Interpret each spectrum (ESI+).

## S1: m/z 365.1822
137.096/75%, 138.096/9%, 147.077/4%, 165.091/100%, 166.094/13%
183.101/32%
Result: Ion C16H29O9+, likely [M+H]+ of C16H28O9; structure open. Observed at 7.3 min.
Structure candidates for C16H28O9 [M+H]+, most likely first: CC(=CCCC(C)CC(=O)O)C(=O)OCC(O)C(O)C(O)C(O)CO (in silico), p=12% | something else, p=88%

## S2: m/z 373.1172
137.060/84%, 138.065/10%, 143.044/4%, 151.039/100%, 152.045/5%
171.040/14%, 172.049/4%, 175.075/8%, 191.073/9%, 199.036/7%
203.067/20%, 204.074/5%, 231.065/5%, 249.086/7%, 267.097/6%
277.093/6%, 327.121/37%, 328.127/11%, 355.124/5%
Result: Likely metal adduct ion. Observed at 7.5 min.

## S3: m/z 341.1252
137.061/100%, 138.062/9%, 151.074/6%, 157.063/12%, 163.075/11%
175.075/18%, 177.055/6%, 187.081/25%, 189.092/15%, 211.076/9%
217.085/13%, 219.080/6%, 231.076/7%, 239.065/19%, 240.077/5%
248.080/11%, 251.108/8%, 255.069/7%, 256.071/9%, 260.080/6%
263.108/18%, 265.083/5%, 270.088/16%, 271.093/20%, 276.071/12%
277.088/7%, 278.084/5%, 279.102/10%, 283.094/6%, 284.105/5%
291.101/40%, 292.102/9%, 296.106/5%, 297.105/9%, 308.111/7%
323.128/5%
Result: Likely metal adduct ion. Observed at 8.5 min.

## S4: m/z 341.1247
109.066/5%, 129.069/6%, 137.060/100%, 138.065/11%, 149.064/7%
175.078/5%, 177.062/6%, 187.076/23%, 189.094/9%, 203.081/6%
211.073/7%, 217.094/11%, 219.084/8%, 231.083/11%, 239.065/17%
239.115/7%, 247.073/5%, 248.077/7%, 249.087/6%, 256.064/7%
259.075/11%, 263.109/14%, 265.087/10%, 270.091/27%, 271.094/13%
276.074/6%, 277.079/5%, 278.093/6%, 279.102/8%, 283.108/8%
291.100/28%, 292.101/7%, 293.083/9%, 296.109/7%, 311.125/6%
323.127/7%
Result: Likely metal adduct ion. Observed at 9.1 min.

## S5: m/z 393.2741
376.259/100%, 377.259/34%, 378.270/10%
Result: Ion formula probably C22H37N2O4+. Another ion of the same compound would help confirm this. Much of the strong signal is not assigned to this ion. Observed at 12.8 min.

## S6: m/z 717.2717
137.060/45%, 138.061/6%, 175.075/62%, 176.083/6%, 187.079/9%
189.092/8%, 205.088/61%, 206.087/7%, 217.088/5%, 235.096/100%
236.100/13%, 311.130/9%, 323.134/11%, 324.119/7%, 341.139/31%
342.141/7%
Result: Ion formula probably C36H45O15+. Observed at 9.1 min.

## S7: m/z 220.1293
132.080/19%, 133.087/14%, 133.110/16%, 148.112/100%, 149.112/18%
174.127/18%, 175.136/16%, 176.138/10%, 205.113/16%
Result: Ion C13H18NO2+, likely [M+H]+ of C13H17NO2; structure open. Observed at 3.1 min.

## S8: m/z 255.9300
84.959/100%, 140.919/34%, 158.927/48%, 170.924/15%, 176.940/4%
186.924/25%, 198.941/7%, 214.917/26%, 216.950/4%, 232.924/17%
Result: Likely inorganic or metal-containing ion. Observed at 0.8 min.

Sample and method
Organism: Eremophila densifolia
MS platform: micrOTOF-Q II
Setting: eremean
Phylogenetic clade: h3
Material: leaf extract
Project: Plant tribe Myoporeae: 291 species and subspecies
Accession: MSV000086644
